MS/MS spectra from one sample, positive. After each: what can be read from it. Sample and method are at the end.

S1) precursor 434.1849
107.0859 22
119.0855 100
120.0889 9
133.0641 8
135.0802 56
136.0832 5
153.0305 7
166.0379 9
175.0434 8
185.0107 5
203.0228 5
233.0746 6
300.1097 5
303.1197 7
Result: Low-mass fragments fit 119.0855 C9H11+, 107.0859 C8H11+. RT 345 s.

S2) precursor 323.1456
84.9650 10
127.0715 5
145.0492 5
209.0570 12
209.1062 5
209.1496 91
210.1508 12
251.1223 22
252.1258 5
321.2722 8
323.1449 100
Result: Best ion formula, uncertain: C15H24NaO6+. This scan alone may not settle the call. RT 326 s.

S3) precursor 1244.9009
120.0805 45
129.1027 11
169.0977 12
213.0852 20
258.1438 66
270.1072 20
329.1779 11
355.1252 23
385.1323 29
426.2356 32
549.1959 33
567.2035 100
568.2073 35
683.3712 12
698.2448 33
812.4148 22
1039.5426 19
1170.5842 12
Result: Low-mass fragments fit 120.0805 C8H10N+. RT 304 s.

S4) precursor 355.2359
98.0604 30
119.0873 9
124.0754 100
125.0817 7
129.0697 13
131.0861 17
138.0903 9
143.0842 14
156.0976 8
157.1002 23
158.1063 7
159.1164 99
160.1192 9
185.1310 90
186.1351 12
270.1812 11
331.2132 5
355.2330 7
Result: Best ion formula, uncertain: C22H31N2O2+. RT 305 s.
Annotated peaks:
m/z 98.0604 C5H8NO+
m/z 124.0754 C7H10NO+
m/z 129.0697 C10H9+
m/z 131.0861 C10H11+
m/z 138.0903 C8H12NO+
m/z 157.1002 C12H13+
m/z 159.1164 C12H15+

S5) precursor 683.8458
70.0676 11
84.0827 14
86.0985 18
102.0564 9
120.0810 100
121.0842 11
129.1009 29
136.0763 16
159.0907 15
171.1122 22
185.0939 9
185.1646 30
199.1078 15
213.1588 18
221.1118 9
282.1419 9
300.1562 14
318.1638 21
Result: Low-mass fragments fit 136.0763 C8H10NO+, 120.0810 C8H10N+. RT 243 s.

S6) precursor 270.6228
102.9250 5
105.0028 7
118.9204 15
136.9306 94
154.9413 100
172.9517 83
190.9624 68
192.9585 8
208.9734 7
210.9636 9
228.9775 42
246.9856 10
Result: Likely inorganic or metal-containing ion. RT 372 s.

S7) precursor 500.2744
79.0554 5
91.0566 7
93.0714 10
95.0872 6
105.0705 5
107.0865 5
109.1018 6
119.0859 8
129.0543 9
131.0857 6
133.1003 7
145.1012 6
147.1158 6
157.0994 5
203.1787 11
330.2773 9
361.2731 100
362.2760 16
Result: Low-mass fragments fit 145.1012 C11H13+, 131.0857 C10H11+, 119.0859 C9H11+, 109.1018 C8H13+. RT 366 s.

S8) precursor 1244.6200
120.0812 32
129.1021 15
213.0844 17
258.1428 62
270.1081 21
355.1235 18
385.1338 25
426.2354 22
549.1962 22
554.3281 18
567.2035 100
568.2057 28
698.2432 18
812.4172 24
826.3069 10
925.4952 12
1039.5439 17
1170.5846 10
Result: Low-mass fragments fit 120.0812 C8H10N+. RT 302 s.

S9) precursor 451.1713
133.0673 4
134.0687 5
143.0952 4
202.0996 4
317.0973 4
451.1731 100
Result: Composition C24H28NaO7+; not identified further. Another ion of the same compound would help confirm this. RT 309 s.

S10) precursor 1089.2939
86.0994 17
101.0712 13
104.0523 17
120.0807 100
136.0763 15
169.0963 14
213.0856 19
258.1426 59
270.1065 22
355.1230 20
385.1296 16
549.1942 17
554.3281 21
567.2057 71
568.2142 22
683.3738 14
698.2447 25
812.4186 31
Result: Low-mass fragments fit 136.0763 C8H10NO+, 120.0807 C8H10N+, 101.0712 C4H9N2O+. RT 303 s.

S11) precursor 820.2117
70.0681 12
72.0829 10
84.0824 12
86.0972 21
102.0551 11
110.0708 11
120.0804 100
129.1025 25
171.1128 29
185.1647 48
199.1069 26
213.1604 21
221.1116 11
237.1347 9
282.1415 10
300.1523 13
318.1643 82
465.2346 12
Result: Low-mass fragments fit 120.0804 C8H10N+, 110.0708 C5H8N3+, 102.0551 C4H8NO2+, 86.0972 C5H12N+. RT 243 s.

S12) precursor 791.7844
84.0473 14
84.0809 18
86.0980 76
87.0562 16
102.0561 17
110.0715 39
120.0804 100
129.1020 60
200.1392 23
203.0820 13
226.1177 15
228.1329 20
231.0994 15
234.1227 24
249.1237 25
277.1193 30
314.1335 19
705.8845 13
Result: Low-mass fragments fit 120.0804 C8H10N+, 102.0561 C4H8NO2+, 87.0562 C3H7N2O+, 84.0809 C5H10N+. RT 287 s.

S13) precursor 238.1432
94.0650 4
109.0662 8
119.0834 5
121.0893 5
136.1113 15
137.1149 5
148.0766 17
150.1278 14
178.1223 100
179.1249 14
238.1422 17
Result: Ion C13H20NO3+, likely [M+H]+ of C13H19NO3; structure open. RT 295 s.
Annotated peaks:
m/z 94.0650 C6H8N+
m/z 136.1113 C9H14N+
m/z 148.0766 C9H10NO+ (loss of C4H10O2)
m/z 150.1278 C10H16N+ (loss of C3H4O3)
m/z 178.1223 C11H16NO+ (loss of C2H4O2)
m/z 238.1422 C13H20NO3+ (precursor)

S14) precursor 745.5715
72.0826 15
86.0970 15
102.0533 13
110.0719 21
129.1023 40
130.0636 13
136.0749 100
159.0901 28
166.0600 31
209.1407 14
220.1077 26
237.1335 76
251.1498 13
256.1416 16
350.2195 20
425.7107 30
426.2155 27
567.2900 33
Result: Low-mass fragments fit 86.0970 C5H12N+. RT 256 s.

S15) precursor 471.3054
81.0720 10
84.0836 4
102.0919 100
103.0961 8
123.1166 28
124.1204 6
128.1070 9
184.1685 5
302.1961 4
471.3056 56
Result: Ion C24H43N2O7+, likely [M+H]+ of C24H42N2O7; structure open. RT 278 s.
Annotated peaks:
m/z 102.0919 C5H12NO+
m/z 123.1166 C9H15+
m/z 128.1070 C7H14NO+
m/z 184.1685 C11H22NO+
m/z 302.1961 C15H28NO5+
m/z 471.3056 C24H43N2O7+ (precursor)

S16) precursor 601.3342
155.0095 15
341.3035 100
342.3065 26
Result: Probably LPI 18:0, C27H53O12P, as [M+H]+. RT 413 s.
Annotated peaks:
m/z 155.0095 C3H8O5P+
m/z 341.3035 C21H41O3+

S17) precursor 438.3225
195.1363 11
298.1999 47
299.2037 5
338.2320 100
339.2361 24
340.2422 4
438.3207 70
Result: Formula candidates: C25H44NO5+ 0.32. RT 272 s.

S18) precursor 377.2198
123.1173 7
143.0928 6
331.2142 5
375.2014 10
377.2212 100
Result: Best ion formula, uncertain: C22H30N2NaO2+. Another ion of the same compound would help confirm this. RT 300 s.

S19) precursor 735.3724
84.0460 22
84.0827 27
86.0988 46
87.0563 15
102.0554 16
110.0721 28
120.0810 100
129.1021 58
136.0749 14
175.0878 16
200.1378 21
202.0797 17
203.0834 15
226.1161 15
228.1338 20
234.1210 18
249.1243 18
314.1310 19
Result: Low-mass fragments fit 120.0810 C8H10N+, 102.0554 C4H8NO2+, 87.0563 C3H7N2O+. RT 291 s.

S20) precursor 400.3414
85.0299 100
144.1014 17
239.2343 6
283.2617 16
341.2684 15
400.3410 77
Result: Composition C23H46NO4+; not identified further. This scan alone may not settle the call. RT 407 s.

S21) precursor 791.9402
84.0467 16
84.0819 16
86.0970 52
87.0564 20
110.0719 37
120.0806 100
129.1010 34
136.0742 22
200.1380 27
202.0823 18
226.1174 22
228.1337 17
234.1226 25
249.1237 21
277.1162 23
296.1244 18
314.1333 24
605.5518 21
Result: Low-mass fragments fit 120.0806 C8H10N+, 87.0564 C3H7N2O+, 86.0970 C5H12N+, 84.0819 C5H10N+. RT 290 s.

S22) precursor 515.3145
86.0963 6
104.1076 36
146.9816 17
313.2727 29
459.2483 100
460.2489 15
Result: Low-mass fragments fit 104.1076 C5H14NO+, 86.0963 C5H12N+. RT 385 s.

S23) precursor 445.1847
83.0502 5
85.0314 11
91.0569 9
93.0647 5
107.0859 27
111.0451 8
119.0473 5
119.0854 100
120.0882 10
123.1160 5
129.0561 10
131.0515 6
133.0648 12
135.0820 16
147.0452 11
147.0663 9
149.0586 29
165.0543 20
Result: Ion C24H29O8+, likely [M+H]+ of C24H28O8; structure open. RT 288 s.
Annotated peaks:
m/z 83.0502 C5H7O+
m/z 107.0859 C8H11+
m/z 111.0451 C6H7O2+
m/z 119.0854 C9H11+
m/z 123.1160 C9H15+
m/z 133.0648 C9H9O+
m/z 147.0452 C9H7O2+
m/z 147.0663 C6H11O4+
m/z 149.0586 C9H9O2+
m/z 165.0543 C9H9O3+

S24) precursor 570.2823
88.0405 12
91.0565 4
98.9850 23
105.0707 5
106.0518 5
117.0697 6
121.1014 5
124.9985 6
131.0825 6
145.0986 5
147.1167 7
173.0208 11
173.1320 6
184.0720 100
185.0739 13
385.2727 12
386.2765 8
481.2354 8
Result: A weak lead: LPS 22:6, C28H44NO9P, [M+H]+. RT 369 s.
Annotated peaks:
m/z 88.0405 C3H6NO2+
m/z 98.9850 H4O4P+
m/z 105.0707 C8H9+
m/z 117.0697 C9H9+
m/z 121.1014 C9H13+
m/z 147.1167 C11H15+
m/z 173.0208 C3H10O6P+
m/z 173.1320 C13H17+
m/z 184.0720 C5H15NO4P+
m/z 481.2354 C25H38O7P+ (loss of C3H7NO2)

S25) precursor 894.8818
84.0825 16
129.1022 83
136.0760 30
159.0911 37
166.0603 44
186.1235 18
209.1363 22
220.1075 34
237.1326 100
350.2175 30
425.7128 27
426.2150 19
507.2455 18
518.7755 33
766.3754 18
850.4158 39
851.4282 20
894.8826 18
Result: Low-mass fragments fit 159.0911 C10H11N2+. RT 256 s.

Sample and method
Source: Mus musculus
Instrument: impact
Preparation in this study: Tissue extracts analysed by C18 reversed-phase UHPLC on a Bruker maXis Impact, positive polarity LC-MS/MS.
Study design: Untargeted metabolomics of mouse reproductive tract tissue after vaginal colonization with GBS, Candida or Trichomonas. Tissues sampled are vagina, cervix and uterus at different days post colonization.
Method: C18 RP-UHPLC positive maXis Impact
Treatment: GBS colonization
Material: cervix
Accession: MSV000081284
